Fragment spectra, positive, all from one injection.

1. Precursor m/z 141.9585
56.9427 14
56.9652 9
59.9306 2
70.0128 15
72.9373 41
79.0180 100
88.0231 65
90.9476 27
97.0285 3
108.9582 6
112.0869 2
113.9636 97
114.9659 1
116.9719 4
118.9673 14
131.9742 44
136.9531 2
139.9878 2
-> Likely inorganic or metal-containing ion. (p = 0.80). Elutes at 6.2 min.

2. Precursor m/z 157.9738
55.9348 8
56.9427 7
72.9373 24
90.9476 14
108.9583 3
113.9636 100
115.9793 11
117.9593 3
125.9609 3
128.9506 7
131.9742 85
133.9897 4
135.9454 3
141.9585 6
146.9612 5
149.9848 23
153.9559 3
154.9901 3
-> Likely inorganic or metal-containing ion. (p = 0.80). Elutes at 6.4 min.

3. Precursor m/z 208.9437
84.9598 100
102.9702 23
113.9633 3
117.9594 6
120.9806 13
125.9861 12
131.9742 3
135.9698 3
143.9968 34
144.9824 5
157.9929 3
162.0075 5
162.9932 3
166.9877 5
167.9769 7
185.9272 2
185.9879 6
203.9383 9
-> Likely inorganic or metal-containing ion. (p = 0.80). Elutes at 6.6 min.

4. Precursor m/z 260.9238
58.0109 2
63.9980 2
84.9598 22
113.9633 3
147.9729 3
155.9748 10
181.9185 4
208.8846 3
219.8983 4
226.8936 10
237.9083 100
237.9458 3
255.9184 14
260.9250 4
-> Likely inorganic or metal-containing ion. (p = 0.80). Elutes at 6.7 min.

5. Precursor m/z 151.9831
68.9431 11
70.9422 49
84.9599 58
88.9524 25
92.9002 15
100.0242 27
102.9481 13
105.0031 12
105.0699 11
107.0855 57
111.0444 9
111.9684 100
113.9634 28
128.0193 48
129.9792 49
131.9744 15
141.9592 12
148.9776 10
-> Likely inorganic or metal-containing ion. (p = 0.80). Elutes at 7.0 min.

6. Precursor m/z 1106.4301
70.0654 66 (C4H8N+)
72.0810 24 (C4H10N+)
84.0446 8 (C4H6NO+)
84.0810 33 (C5H10N+)
86.0966 100 (C5H12N+)
110.0715 38 (C5H8N3+)
120.0805 49 (C8H10N+)
129.1017 9 (C6H13N2O+)
130.0653 7 (C9H8N+)
136.0759 41 (C8H10NO+)
159.0915 12 (C10H11N2+)
173.8887 6
199.1814 7 (C11H23N2O+)
471.4547 7 (C33H59O+)
633.4368 8
691.6678 8
778.5234 7
1085.2804 6
-> Ion formula probably C48H69KN13O11S2+. (p = 0.65). Elutes at 10.1 min.
Candidates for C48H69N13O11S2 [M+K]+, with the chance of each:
  0.46 Dpvdavp, CC(C)C1NC(=O)C(Cc2ccccc2)NC(=O)C(Cc2ccc(O)cc2)NC(=O)CC(C)(C)SSCC(C(=O)N2CCCC2C(=O)NC(CCCN=C(N)N)C(=O)NCC(N)=O)NC(=O)C(CC(N)=O)NC1=O
  0.54 none of these

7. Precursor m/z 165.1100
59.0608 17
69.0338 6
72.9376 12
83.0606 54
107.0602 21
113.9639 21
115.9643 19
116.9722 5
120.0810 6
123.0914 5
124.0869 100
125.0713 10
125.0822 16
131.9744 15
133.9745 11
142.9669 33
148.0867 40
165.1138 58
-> The ion at 83.0606 would be the monomer if this is a proton-bound dimer. Formula: undetermined. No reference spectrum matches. Elutes at 10.5 min.

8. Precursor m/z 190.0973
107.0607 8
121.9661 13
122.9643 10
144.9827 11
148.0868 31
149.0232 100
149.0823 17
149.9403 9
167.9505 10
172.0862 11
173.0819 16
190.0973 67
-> Ion formula probably C10H12N3O+. The call may need more than this one scan. Elutes at 10.6 min.

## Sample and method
MS platform: Q Exactive
Run type: blank
Method: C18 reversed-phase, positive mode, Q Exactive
Study: SEED - - part 1 Jan 2018
MassIVE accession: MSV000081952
